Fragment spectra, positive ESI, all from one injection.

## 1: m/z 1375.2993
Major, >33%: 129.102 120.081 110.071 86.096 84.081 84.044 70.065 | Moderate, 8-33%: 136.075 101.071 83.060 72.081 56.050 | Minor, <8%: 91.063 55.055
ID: By mass alone: 136.075 C8H10NO+, 129.102 C6H13N2O+, 120.081 C8H10N+, 110.071 C5H8N3+, 101.071 C4H9N2O+, 86.096 C5H12N+, 84.081 C5H10N+, 84.044 C4H6NO+, 83.060 C4H7N2+, 72.081 C4H10N+, 70.065 C4H8N+, 56.050 C3H6N+, 55.055 C4H7+. Commonly read as 136.075 (tyrosine immonium), 120.081 (phenylalanine immonium), 110.071 (histidine immonium), though other structures fit. No formula scored well. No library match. RT = 6.4 min

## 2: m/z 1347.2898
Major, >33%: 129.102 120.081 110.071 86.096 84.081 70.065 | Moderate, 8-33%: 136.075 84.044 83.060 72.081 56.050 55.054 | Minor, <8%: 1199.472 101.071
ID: By mass alone: 136.075 C8H10NO+, 129.102 C6H13N2O+, 120.081 C8H10N+, 110.071 C5H8N3+, 101.071 C4H9N2O+, 86.096 C5H12N+, 84.081 C5H10N+, 84.044 C4H6NO+, 83.060 C4H7N2+, 72.081 C4H10N+, 70.065 C4H8N+, 56.050 C3H6N+, 55.054 C4H7+. Commonly read as 120.081 (phenylalanine immonium), 110.071 (histidine immonium), 86.096 (leucine or isoleucine immonium), though other structures fit. No formula scored well. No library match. RT = 6.3 min

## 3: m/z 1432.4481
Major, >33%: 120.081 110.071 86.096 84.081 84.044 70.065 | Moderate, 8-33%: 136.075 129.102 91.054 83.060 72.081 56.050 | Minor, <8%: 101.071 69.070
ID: By mass alone: 136.075 C8H10NO+, 129.102 C6H13N2O+, 120.081 C8H10N+, 110.071 C5H8N3+, 101.071 C4H9N2O+, 91.054 C7H7+, 86.096 C5H12N+, 84.081 C5H10N+, 84.044 C4H6NO+, 83.060 C4H7N2+, 72.081 C4H10N+, 70.065 C4H8N+, 69.070 C5H9+, 56.050 C3H6N+. Commonly read as 120.081 (phenylalanine immonium), 110.071 (histidine immonium), 86.096 (leucine or isoleucine immonium), though other structures fit. No formula scored well. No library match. RT = 6.1 min

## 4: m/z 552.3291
Major, >33%: 552.329 [precursor] 184.073 [C5H15NO4P+] 104.107 [C5H14NO+] 86.096 [C5H12N+] | Moderate, 8-33%: 534.317 125.000 [C2H6O4P+] 60.081 [C3H10N+] | Minor, <8%: 414.490 338.116 244.137 91.068 71.073
ID: Tentatively the lipid LPC 18:2;O2 (C26H50NO9P, [M+H]+). Estimated probability 0.91. RT = 6.1 min

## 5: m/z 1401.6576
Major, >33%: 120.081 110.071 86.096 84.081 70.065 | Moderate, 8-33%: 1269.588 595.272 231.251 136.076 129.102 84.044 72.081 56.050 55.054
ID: By mass alone: 136.076 C8H10NO+, 129.102 C6H13N2O+, 120.081 C8H10N+, 110.071 C5H8N3+, 86.096 C5H12N+, 84.081 C5H10N+, 84.044 C4H6NO+, 72.081 C4H10N+, 70.065 C4H8N+, 56.050 C3H6N+, 55.054 C4H7+. Commonly read as 120.081 (phenylalanine immonium), 110.071 (histidine immonium), 86.096 (leucine or isoleucine immonium), though other structures fit. No formula scored well. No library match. RT = 6.2 min

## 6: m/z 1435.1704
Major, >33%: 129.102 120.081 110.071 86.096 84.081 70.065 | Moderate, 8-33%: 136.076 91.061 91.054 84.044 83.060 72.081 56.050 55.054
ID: By mass alone: 136.076 C8H10NO+, 129.102 C6H13N2O+, 120.081 C8H10N+, 110.071 C5H8N3+, 91.054 C7H7+, 86.096 C5H12N+, 84.081 C5H10N+, 84.044 C4H6NO+, 83.060 C4H7N2+, 72.081 C4H10N+, 70.065 C4H8N+, 56.050 C3H6N+, 55.054 C4H7+. Commonly read as 136.076 (tyrosine immonium), 120.081 (phenylalanine immonium), 110.071 (histidine immonium), though other structures fit. No formula scored well. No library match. RT = 6.2 min

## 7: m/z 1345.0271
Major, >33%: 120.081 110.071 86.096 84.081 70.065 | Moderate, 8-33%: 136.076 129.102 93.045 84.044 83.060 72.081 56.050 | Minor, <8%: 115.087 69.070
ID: By mass alone: 136.076 C8H10NO+, 129.102 C6H13N2O+, 120.081 C8H10N+, 115.087 C5H11N2O+, 110.071 C5H8N3+, 93.045 C5H5N2+, 86.096 C5H12N+, 84.081 C5H10N+, 84.044 C4H6NO+, 83.060 C4H7N2+, 72.081 C4H10N+, 70.065 C4H8N+, 69.070 C5H9+, 56.050 C3H6N+. Commonly read as 136.076 (tyrosine immonium), 120.081 (phenylalanine immonium), 110.071 (histidine immonium), though other structures fit. No formula scored well. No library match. RT = 6.1 min

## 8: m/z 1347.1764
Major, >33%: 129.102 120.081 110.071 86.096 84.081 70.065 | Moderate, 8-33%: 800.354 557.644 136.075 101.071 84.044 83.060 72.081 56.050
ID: By mass alone: 136.075 C8H10NO+, 129.102 C6H13N2O+, 120.081 C8H10N+, 110.071 C5H8N3+, 101.071 C4H9N2O+, 86.096 C5H12N+, 84.081 C5H10N+, 84.044 C4H6NO+, 83.060 C4H7N2+, 72.081 C4H10N+, 70.065 C4H8N+, 56.050 C3H6N+. Commonly read as 136.075 (tyrosine immonium), 120.081 (phenylalanine immonium), 110.071 (histidine immonium), though other structures fit. No formula scored well. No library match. RT = 6.2 min

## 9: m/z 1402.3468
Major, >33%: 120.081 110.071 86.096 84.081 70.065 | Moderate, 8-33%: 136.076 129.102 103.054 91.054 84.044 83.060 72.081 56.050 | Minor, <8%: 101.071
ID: By mass alone: 136.076 C8H10NO+, 129.102 C6H13N2O+, 120.081 C8H10N+, 110.071 C5H8N3+, 103.054 C8H7+, 101.071 C4H9N2O+, 91.054 C7H7+, 86.096 C5H12N+, 84.081 C5H10N+, 84.044 C4H6NO+, 83.060 C4H7N2+, 72.081 C4H10N+, 70.065 C4H8N+, 56.050 C3H6N+. Commonly read as 120.081 (phenylalanine immonium), 110.071 (histidine immonium), 86.096 (leucine or isoleucine immonium), though other structures fit. No formula scored well. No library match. RT = 6.1 min

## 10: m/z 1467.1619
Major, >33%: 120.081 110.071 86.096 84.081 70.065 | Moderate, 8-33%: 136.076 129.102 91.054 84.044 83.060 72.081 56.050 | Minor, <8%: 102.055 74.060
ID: By mass alone: 136.076 C8H10NO+, 129.102 C6H13N2O+, 120.081 C8H10N+, 110.071 C5H8N3+, 102.055 C4H8NO2+, 91.054 C7H7+, 86.096 C5H12N+, 84.081 C5H10N+, 84.044 C4H6NO+, 83.060 C4H7N2+, 74.060 C3H8NO+, 72.081 C4H10N+, 70.065 C4H8N+, 56.050 C3H6N+. Commonly read as 136.076 (tyrosine immonium), 120.081 (phenylalanine immonium), 110.071 (histidine immonium), though other structures fit. No formula scored well. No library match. RT = 6.3 min

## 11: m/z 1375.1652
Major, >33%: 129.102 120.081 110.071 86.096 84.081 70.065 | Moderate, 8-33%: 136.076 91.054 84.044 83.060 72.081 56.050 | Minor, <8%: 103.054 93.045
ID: By mass alone: 136.076 C8H10NO+, 129.102 C6H13N2O+, 120.081 C8H10N+, 110.071 C5H8N3+, 103.054 C8H7+, 93.045 C5H5N2+, 91.054 C7H7+, 86.096 C5H12N+, 84.081 C5H10N+, 84.044 C4H6NO+, 83.060 C4H7N2+, 72.081 C4H10N+, 70.065 C4H8N+, 56.050 C3H6N+. Commonly read as 120.081 (phenylalanine immonium), 110.071 (histidine immonium), 86.096 (leucine or isoleucine immonium), though other structures fit. No formula scored well. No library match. RT = 6.1 min

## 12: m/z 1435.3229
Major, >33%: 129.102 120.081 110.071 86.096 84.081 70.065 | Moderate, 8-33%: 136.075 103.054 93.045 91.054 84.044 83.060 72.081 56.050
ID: By mass alone: 136.075 C8H10NO+, 129.102 C6H13N2O+, 120.081 C8H10N+, 110.071 C5H8N3+, 103.054 C8H7+, 93.045 C5H5N2+, 91.054 C7H7+, 86.096 C5H12N+, 84.081 C5H10N+, 84.044 C4H6NO+, 83.060 C4H7N2+, 72.081 C4H10N+, 70.065 C4H8N+, 56.050 C3H6N+. Commonly read as 136.075 (tyrosine immonium), 120.081 (phenylalanine immonium), 110.071 (histidine immonium), though other structures fit. No formula scored well. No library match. RT = 6.3 min

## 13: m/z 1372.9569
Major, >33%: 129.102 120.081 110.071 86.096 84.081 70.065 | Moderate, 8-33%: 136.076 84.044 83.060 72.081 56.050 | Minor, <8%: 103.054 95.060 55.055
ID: By mass alone: 136.076 C8H10NO+, 129.102 C6H13N2O+, 120.081 C8H10N+, 110.071 C5H8N3+, 103.054 C8H7+, 95.060 C5H7N2+, 86.096 C5H12N+, 84.081 C5H10N+, 84.044 C4H6NO+, 83.060 C4H7N2+, 72.081 C4H10N+, 70.065 C4H8N+, 56.050 C3H6N+, 55.055 C4H7+. Commonly read as 136.076 (tyrosine immonium), 120.081 (phenylalanine immonium), 110.071 (histidine immonium), though other structures fit. No formula scored well. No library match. RT = 6.3 min

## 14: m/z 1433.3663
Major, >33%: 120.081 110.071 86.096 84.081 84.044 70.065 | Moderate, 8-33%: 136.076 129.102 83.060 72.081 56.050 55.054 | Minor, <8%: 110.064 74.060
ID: By mass alone: 136.076 C8H10NO+, 129.102 C6H13N2O+, 120.081 C8H10N+, 110.071 C5H8N3+, 86.096 C5H12N+, 84.081 C5H10N+, 84.044 C4H6NO+, 83.060 C4H7N2+, 74.060 C3H8NO+, 72.081 C4H10N+, 70.065 C4H8N+, 56.050 C3H6N+, 55.054 C4H7+. Commonly read as 136.076 (tyrosine immonium), 120.081 (phenylalanine immonium), 110.071 (histidine immonium), though other structures fit. No formula scored well. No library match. RT = 6.3 min

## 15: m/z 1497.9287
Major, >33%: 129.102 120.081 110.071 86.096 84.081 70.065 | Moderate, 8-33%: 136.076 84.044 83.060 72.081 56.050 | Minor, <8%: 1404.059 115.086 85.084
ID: By mass alone: 136.076 C8H10NO+, 129.102 C6H13N2O+, 120.081 C8H10N+, 115.086 C5H11N2O+, 110.071 C5H8N3+, 86.096 C5H12N+, 84.081 C5H10N+, 84.044 C4H6NO+, 83.060 C4H7N2+, 72.081 C4H10N+, 70.065 C4H8N+, 56.050 C3H6N+. Commonly read as 136.076 (tyrosine immonium), 120.081 (phenylalanine immonium), 110.071 (histidine immonium), though other structures fit. No formula scored well. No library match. RT = 6.3 min

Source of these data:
Species: Mus musculus
Mass spectrometer: Q Exactive
Sample metadata: genotype: Baat knockout; extract: 70% methanol; material: blood serum
Dataset: BAAT knockout mouse metabolome
Keywords: Mouse, bile acid, BAAT
